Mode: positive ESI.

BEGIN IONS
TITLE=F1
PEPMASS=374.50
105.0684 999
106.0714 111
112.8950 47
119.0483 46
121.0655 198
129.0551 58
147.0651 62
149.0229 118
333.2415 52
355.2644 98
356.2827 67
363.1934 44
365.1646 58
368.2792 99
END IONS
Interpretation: Reads as siloxane background ion. This scan alone may not settle the call. Retention 893 s.

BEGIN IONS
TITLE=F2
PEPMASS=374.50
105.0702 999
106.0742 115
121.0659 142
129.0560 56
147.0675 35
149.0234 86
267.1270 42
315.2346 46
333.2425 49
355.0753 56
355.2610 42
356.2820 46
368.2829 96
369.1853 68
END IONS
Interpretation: Reads as siloxane background ion. This scan alone may not settle the call. Retention 892 s.

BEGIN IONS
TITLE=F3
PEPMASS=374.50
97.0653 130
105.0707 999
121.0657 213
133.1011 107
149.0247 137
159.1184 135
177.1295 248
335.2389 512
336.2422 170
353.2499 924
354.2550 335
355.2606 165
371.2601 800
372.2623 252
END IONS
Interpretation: Reads as siloxane background ion. This scan alone may not settle the call. Retention 897 s.

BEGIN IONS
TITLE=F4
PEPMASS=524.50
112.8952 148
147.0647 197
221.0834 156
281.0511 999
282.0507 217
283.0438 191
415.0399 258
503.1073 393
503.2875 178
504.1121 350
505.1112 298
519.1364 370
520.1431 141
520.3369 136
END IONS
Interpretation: Reads as siloxane background ion. Retention 899 s.

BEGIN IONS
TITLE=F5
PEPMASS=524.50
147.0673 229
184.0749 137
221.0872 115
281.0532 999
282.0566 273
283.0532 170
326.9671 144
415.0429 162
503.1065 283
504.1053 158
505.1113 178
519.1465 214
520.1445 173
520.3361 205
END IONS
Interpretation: Reads as siloxane background ion. This scan alone may not settle the call. Retention 891 s.

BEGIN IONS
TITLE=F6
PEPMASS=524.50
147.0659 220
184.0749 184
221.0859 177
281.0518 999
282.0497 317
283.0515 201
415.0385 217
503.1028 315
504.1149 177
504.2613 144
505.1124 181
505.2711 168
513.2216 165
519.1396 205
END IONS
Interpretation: Reads as siloxane background ion. This scan alone may not settle the call. Retention 893 s.

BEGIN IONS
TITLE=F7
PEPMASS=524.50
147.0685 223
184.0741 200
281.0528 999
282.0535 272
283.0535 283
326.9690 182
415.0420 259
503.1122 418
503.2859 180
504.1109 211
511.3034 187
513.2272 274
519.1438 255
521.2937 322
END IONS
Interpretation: Reads as siloxane background ion. This scan alone may not settle the call. Retention 897 s.

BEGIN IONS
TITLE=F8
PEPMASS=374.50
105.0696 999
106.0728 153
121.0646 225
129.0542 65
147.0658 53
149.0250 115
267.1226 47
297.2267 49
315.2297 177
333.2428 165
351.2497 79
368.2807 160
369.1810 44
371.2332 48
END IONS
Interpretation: Reads as siloxane background ion. This scan alone may not settle the call. Retention 889 s.

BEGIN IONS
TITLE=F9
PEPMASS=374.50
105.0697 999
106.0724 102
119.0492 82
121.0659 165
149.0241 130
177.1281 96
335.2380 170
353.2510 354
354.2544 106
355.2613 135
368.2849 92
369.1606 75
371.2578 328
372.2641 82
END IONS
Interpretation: Reads as siloxane background ion. This scan alone may not settle the call. Retention 895 s.

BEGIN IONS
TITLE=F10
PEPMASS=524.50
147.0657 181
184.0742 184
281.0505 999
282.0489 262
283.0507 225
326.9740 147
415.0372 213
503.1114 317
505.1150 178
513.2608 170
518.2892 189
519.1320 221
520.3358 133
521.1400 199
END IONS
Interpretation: Reads as siloxane background ion. This scan alone may not settle the call. Retention 890 s.

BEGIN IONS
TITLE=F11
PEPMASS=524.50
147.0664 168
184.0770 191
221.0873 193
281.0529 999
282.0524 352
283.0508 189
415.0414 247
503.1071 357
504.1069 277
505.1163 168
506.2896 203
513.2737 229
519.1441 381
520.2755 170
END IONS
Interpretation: Reads as siloxane background ion. This scan alone may not settle the call. Retention 894 s.

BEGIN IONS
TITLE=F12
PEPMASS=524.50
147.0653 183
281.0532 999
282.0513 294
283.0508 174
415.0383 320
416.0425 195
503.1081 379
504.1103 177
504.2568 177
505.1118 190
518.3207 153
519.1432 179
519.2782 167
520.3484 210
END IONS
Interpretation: Reads as siloxane background ion. Retention 895 s.

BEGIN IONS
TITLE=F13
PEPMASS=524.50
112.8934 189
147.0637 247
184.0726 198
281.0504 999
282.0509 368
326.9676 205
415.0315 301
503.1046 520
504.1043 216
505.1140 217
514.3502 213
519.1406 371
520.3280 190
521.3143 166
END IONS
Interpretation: Reads as siloxane background ion. This scan alone may not settle the call. Retention 896 s.

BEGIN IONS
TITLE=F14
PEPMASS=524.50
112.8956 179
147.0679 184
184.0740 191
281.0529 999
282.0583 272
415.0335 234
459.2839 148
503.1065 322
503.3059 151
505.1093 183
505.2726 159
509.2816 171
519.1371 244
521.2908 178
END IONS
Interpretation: Reads as siloxane background ion. This scan alone may not settle the call. Retention 898 s.

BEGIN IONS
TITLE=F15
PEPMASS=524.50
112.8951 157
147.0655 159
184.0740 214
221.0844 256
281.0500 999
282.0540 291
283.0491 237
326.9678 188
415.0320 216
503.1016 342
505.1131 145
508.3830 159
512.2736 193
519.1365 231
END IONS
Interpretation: Reads as siloxane background ion. Retention 892 s.

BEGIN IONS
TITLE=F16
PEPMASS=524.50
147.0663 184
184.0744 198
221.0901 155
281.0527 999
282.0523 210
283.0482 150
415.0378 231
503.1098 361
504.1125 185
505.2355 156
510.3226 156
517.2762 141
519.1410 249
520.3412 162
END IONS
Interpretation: Reads as siloxane background ion. This scan alone may not settle the call. Retention 893 s.

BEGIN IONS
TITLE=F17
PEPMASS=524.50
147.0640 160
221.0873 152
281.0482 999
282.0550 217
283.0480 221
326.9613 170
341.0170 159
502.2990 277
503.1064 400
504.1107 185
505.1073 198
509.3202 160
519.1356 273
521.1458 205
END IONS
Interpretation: Reads as siloxane background ion. Retention 895 s.

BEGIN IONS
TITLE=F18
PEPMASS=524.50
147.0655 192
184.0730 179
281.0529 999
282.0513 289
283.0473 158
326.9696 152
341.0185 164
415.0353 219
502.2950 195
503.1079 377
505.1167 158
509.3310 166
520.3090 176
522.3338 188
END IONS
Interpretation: Reads as siloxane background ion. This scan alone may not settle the call. Retention 889 s.

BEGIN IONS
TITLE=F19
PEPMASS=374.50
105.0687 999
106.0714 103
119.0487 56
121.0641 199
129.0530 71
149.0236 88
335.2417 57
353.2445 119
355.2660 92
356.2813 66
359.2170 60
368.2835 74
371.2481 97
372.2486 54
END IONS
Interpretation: Reads as siloxane background ion. This scan alone may not settle the call. Retention 894 s.

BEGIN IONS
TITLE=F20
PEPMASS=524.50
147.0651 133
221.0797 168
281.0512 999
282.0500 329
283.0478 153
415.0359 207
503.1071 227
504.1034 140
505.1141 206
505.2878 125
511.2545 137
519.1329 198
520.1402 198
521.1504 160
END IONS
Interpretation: Reads as siloxane background ion. Retention 899 s.

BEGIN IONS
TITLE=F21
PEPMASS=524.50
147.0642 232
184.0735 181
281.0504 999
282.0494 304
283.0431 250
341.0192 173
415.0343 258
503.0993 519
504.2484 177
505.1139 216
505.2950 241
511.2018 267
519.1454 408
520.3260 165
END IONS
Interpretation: Reads as siloxane background ion. This scan alone may not settle the call. Retention 900 s.

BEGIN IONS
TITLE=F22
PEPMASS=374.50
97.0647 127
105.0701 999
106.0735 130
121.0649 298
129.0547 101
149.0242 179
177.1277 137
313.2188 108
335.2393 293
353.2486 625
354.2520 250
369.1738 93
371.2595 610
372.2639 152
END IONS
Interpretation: Reads as siloxane background ion. This scan alone may not settle the call. Retention 896 s.

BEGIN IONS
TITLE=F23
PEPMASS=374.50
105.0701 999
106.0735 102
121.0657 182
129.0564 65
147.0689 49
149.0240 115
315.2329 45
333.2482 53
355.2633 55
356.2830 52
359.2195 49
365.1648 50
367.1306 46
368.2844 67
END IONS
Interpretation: Reads as siloxane background ion. This scan alone may not settle the call. Retention 892 s.

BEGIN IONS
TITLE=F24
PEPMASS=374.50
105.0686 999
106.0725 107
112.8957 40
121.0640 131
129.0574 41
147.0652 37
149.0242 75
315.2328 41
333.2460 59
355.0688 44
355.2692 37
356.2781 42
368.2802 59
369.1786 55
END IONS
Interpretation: Reads as siloxane background ion. This scan alone may not settle the call. Retention 890 s.

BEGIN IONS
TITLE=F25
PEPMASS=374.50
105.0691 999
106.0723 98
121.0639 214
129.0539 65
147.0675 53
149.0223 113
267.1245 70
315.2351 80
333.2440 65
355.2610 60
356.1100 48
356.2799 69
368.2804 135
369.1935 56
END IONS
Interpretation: Reads as siloxane background ion. This scan alone may not settle the call. Retention 891 s.

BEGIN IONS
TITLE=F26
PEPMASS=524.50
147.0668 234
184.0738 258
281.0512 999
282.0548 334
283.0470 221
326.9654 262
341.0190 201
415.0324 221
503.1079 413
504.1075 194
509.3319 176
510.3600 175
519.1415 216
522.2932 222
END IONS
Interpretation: Reads as siloxane background ion. This scan alone may not settle the call. Retention 890 s.

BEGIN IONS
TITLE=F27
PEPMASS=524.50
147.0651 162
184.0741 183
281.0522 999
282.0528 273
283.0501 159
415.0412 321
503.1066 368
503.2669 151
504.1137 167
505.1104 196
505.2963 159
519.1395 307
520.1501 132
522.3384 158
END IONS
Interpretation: Reads as siloxane background ion. This scan alone may not settle the call. Retention 897 s.

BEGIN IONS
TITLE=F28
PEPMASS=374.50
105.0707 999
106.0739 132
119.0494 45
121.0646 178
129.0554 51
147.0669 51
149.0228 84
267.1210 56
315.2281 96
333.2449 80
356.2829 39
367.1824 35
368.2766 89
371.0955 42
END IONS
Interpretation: Reads as siloxane background ion. This scan alone may not settle the call. Retention 890 s.

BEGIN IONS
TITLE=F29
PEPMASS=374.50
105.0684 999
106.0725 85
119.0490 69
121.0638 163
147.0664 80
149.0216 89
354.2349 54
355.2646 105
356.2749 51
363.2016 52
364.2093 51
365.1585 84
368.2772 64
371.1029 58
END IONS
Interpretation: Reads as siloxane background ion. This scan alone may not settle the call. Retention 894 s.

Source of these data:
Organism or sample type: Homo sapiens
Mass spectrometer: TripleTOF 5600+
Run details: clinical group: NASH without carcinoma; method: SWATH positive mode; material: serum
Title: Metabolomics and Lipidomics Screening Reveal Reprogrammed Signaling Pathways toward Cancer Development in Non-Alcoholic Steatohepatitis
